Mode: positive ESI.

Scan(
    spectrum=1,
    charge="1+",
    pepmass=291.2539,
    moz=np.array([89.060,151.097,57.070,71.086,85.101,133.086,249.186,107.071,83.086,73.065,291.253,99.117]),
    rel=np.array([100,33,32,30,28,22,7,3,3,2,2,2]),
    assignment=["","C6H15O4+","C4H9+","C5H11+","C6H13+","","","","","","C16H35O4+ (precursor)",""]
)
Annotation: Likely 2-[2-(2-decoxyethoxy)ethoxy]ethanol, CCCCCCCCCCOCCOCCOCCO or a close isomer (C16H34O4, [M+H]+). Likely class: Organooxygen compounds. tR 8.8 min.
Structure candidates for C16H34O4 [M+H]+, most likely first: 0.72 2-[2-(2-decoxyethoxy)ethoxy]ethanol, CCCCCCCCCCOCCOCCOCCO; 0.03 2-[2-[2-(8-methylnonoxy)ethoxy]ethoxy]ethanol, CC(C)CCCCCCCOCCOCCOCCO; 0.25 none of these

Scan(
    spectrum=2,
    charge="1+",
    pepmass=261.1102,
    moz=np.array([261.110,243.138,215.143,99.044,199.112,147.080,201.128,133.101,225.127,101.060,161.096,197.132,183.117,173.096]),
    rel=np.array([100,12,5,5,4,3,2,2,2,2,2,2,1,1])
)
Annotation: The ion is C13H18NaO4+. Another ion of the same compound would help confirm this. tR 6.2 min.

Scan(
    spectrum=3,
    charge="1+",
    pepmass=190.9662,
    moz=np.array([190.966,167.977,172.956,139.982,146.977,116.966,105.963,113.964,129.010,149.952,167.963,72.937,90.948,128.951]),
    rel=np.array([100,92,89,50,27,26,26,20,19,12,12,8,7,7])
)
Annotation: C7H5Cl2O2+; most likely C7H4Cl2O2 as [M+H]+. No structure assigned. tR 0.6 min.

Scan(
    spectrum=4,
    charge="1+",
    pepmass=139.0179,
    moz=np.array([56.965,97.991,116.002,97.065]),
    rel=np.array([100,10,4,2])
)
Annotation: Probably not a sample metabolite as such: calcium adduct ion, CaC4H7N2O+. tR 3.7 min.

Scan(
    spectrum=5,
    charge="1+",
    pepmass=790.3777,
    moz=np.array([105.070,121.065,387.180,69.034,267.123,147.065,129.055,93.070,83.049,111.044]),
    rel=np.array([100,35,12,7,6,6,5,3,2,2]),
    assignment=["C8H9+","C8H9O+","C22H27O6+","C4H5O+","C14H19O5+","C6H11O4+","C6H9O3+","","",""]
)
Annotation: Best ion formula, uncertain: C44H56NO12+. Another ion of the same compound would help confirm this. tR 7.2 min.

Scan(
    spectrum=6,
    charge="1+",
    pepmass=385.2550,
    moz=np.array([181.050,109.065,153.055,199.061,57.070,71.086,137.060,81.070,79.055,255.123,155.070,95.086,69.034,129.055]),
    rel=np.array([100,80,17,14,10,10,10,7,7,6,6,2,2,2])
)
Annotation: No formula scored well. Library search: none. tR 9.7 min.

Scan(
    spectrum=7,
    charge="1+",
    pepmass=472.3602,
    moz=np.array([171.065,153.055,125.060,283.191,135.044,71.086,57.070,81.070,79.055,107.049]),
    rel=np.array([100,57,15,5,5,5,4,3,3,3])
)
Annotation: No formula scored well. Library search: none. tR 10.7 min.

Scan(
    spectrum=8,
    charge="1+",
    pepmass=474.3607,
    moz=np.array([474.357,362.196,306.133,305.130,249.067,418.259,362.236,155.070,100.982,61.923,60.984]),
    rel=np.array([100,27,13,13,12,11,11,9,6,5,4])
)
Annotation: Best ion formula, uncertain: C26H50NO6+. What was isolated is the M+2 isotope of that ion. tR 10.8 min.

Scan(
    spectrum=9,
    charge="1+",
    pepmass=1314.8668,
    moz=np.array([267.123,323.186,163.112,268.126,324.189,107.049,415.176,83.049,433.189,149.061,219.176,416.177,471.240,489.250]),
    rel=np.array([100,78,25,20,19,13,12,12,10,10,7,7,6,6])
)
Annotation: No formula scored well. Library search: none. tR 10.2 min.

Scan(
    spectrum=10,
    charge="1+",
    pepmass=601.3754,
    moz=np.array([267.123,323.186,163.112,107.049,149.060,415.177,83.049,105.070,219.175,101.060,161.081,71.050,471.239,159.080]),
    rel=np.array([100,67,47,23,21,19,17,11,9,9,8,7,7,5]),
    assignment=["C14H19O5+","C18H27O5+","C11H15O+","C7H7O+","C9H9O2+","C23H27O7+","C5H7O+","C8H9+","C15H23O+","C5H9O2+","C7H13O4+","C4H7O+","C27H35O7+",""]
)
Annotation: Best ion formula, uncertain: C35H53O8+. tR 9.7 min.
Structure candidates for C35H52O8 [M+H]+, most likely first: 0.16 CC(C)(C)c1cc(CCC(=O)OCC(CO)(CO)COC(=O)CCc2cc(C(C)(C)C)c(O)c(C(C)(C)C)c2)ccc1O (in silico); 0.84 none of these

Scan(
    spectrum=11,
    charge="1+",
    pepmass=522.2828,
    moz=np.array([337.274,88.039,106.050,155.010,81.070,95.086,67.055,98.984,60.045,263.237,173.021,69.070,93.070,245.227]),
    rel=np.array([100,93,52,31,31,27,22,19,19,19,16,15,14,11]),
    assignment=["C21H37O3+","C3H6NO2+","C3H8NO3+","C3H8O5P+","C6H9+","C7H11+","C5H7+","H4O4P+","C2H6NO+","C18H31O+","C3H10O6P+","C5H9+","C7H9+","C18H29+"]
)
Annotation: Tentatively the lipid LPS 18:2 (C24H44NO9P, [M+H]+). tR 9.4 min.

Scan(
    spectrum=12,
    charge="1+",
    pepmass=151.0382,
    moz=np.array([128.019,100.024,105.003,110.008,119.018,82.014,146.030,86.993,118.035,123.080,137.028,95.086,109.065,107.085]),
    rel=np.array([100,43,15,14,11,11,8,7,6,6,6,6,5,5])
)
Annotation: No formula scored well. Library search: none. tR 0.9 min.

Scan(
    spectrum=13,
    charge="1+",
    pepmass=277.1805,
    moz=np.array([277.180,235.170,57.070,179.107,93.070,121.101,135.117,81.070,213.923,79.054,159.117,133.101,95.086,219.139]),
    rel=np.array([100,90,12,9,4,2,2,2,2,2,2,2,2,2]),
    assignment=["C17H25O3+ (precursor)","C15H23O2+","C4H9+","C11H15O2+","C7H9+","","","","","","","","",""]
)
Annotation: C17H25O3+; most likely C17H24O3 as [M+H]+. No structure assigned. tR 9.2 min.
Structure candidates for C17H24O3 [M+H]+, most likely first: 0.38 (2,6-ditert-butyl-4-formylphenyl) acetate, CC(=O)Oc1c(C(C)(C)C)cc(C=O)cc1C(C)(C)C; 0.05 (2,4-ditert-butyl-6-formylphenyl) acetate, CC(=O)Oc1c(C=O)cc(C(C)(C)C)cc1C(C)(C)C; 0.03 (3,6-ditert-butyl-2-formylphenyl) acetate, CC(=O)Oc1c(C(C)(C)C)ccc(C(C)(C)C)c1C=O; 0.03 CC(=O)OC=C1C=C(C(C)(C)C)C(=O)C(C(C)(C)C)=C1; 0.51 none of these

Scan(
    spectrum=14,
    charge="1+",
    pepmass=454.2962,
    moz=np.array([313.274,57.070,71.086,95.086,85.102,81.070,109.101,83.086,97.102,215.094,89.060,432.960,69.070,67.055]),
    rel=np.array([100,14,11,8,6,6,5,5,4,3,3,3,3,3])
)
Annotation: Tentative formulas, best first: C28H40NO4+, score 0.90. Top candidate: [M+H]+ of C28H39NO4. Assuming C28H40NO4+: assigned ions: 109.101 C8H13+, 95.086 C7H11+, 85.102 C6H13+, 83.086 C6H11+, 81.070 C6H9+, 71.086 C5H11+, 57.070 C4H9+. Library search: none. tR 8.8 min.

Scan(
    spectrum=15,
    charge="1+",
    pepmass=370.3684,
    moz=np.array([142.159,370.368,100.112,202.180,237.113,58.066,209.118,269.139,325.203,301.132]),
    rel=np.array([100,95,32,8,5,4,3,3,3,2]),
    assignment=["C9H20N+","C23H48NO2+ (precursor)","C6H14N+","C11H24NO2+","","","","","",""]
)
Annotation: C23H48NO2+; most likely C23H47NO2 as [M+H]+. No structure assigned. This scan alone may not settle the call. tR 8.7 min.
Structure candidates for C23H47NO2 [M+H]+, most likely first: 0.13 CCCCCCCCCCCCOC(=O)CCN(CCCC)CCCC (in silico); 0.87 none of these

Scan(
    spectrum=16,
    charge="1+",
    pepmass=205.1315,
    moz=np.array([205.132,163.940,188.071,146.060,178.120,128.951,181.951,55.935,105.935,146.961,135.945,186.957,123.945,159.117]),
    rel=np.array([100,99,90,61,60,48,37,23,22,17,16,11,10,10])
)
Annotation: Reads as inorganic or metal-containing ion. This scan alone may not settle the call. tR 1.6 min.

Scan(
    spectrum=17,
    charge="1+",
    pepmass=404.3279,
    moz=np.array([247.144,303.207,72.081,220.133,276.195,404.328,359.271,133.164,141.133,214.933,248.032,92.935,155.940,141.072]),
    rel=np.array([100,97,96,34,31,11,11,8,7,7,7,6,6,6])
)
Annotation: Losses from the precursor: C2H7N to 359.271. Tentative formulas, best first: C24H42N3O2+, score 0.90. Top candidate: [M+H]+ of C24H41N3O2. Assuming C24H42N3O2+: fragments: 359.271 C22H35N2O2+, 303.207 C18H27N2O2+, 276.195 C17H26NO2+, 247.144 C14H19N2O2+, 220.133 C13H18NO2+, 72.081 C4H10N+. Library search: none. tR 9.1 min.

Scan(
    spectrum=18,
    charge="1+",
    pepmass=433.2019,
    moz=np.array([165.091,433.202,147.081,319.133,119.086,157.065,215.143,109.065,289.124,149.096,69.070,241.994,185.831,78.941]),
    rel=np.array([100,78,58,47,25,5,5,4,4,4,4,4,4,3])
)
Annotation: Tentative formulas, best first: C27H29O5+, score 0.87. Assuming C27H29O5+: fragment formulas: 319.133 C21H19O3+, 215.143 C15H19O+, 165.091 C10H13O2+, 157.065 C11H9O+, 149.096 C10H13O+, 147.081 C10H11O+, 119.086 C9H11+, 109.065 C7H9O+. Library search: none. tR 9.4 min.

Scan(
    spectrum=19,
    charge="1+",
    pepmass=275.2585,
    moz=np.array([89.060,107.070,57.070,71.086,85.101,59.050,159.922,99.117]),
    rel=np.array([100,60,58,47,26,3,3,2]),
    assignment=["","C4H11O3+","C4H9+","C5H11+","C6H13+","","",""]
)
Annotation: Likely 2-(2-dodecoxyethoxy)ethanol, CCCCCCCCCCCCOCCOCCO or a close isomer (C16H34O3, [M+H]+). Likely class: Organooxygen compounds. tR 9.6 min.
Structure candidates for C16H34O3 [M+H]+, most likely first: 0.77 2-(2-dodecoxyethoxy)ethanol, CCCCCCCCCCCCOCCOCCO; 0.23 none of these

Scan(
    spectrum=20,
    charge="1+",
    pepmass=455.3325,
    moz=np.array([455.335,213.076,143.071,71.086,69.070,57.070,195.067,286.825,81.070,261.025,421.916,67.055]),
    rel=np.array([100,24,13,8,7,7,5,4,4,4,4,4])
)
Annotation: No formula scored well. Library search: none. tR 10.2 min.

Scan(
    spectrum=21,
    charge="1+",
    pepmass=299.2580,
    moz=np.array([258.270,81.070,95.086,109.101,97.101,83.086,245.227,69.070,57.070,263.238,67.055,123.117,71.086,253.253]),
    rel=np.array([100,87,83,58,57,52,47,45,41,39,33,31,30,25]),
    assignment=["","C6H9+","C7H11+","C8H13+","C7H13+","C6H11+","C18H29+","C5H9+","C4H9+","C18H31O+","C5H7+","C9H15+","C5H11+","C17H33O+"]
)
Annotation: The ion is C18H35O3+. tR 9.9 min.

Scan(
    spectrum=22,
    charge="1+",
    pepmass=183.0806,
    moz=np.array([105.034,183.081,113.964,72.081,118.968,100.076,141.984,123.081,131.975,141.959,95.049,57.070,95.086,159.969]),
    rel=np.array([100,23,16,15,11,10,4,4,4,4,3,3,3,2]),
    assignment=["C7H5O+ benzoyl","C13H11O+ (precursor)","","","","","","","","","","","",""]
)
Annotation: [M+H]+ of C13H10O, probably Benzophenone, O=C(c1ccccc1)c1ccccc1. This scan alone may not settle the call. tR 7.6 min.
Structure candidates for C13H10O [M+H]+, most likely first: 0.88 Benzophenone, O=C(c1ccccc1)c1ccccc1; 0.12 none of these

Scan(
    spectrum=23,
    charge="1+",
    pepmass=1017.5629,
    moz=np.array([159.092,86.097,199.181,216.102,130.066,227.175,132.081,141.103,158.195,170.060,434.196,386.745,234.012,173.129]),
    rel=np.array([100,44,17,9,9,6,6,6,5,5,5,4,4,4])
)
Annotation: No formula scored well. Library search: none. tR 5.7 min.

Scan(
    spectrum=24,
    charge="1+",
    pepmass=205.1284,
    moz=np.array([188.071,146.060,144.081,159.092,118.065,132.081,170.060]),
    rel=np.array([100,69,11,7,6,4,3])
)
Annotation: No formula scored well. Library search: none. tR 0.7 min.

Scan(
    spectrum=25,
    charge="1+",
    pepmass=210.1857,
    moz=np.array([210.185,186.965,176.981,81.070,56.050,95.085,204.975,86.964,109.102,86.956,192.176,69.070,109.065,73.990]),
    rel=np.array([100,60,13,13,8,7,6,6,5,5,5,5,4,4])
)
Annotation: Best ion formula, uncertain: C13H24NO+. The call may need more than this one scan. tR 5.6 min.

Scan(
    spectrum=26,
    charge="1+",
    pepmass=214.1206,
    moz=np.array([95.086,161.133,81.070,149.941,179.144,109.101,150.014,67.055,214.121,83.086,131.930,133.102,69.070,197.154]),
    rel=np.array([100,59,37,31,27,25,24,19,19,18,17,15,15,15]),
    assignment=["C7H11+","C12H17+","C6H9+","","","C8H13+","","C5H7+","C12H17NNaO+ (precursor)","C6H11+","","C10H13+","C5H9+",""]
)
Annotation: [M+Na]+ of C12H17NO, probably DEET, CCN(CC)C(=O)c1cccc(C)c1. Likely class: Benzene and substituted derivatives. Another ion of the same compound would help confirm this. tR 6.2 min.

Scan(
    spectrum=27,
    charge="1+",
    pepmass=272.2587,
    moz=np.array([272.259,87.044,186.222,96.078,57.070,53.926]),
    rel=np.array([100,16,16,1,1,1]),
    assignment=["C16H34NO2+ (precursor)","C4H7O2+","C12H28N+","","",""]
)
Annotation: Likely 3-carboxypropyl-decyl-dimethylazanium, CCCCCCCCCC[N+](C)(C)CCCC(=O)O or a close isomer (C16H34NO2, [M]+). tR 5.9 min.
Structure candidates for C16H34NO2 [M]+, most likely first: 0.76 3-carboxypropyl-decyl-dimethylazanium, CCCCCCCCCC[N+](C)(C)CCCC(=O)O; 0.24 none of these

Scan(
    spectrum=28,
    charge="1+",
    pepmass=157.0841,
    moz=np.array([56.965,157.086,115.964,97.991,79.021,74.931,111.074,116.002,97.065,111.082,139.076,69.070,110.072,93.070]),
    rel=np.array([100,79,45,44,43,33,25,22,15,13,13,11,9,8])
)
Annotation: No formula scored well. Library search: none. tR 0.8 min.

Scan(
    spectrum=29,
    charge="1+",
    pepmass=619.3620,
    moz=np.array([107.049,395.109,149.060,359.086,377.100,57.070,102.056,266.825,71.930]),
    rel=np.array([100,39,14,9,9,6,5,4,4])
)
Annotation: No formula scored well. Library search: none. tR 8.6 min.

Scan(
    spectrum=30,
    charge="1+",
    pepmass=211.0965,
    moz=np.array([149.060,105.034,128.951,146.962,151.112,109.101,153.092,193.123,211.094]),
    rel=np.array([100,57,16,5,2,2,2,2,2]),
    assignment=["C9H9O2+","C7H5O+","","","","","","","C11H15O4+ (precursor)"]
)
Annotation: Tentatively 2-(2-Hydroxyethoxy)ethyl benzoate, O=C(OCCOCCO)c1ccccc1 (C11H14O4, [M+H]+). Likely class: Benzene and substituted derivatives. tR 4.6 min.
Structure candidates for C11H14O4 [M+H]+, most likely first: 0.54 2-(2-Hydroxyethoxy)ethyl benzoate, O=C(OCCOCCO)c1ccccc1; 0.46 none of these

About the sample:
Species: Mus musculus
Mass spectrometer: Q Exactive
Study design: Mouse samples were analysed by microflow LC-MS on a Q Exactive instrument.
Preparation in this study: Microflow LC on a Q Exactive.
Run details: method: microflow LC, Q Exactive
Dataset: 07192021 samples QE data
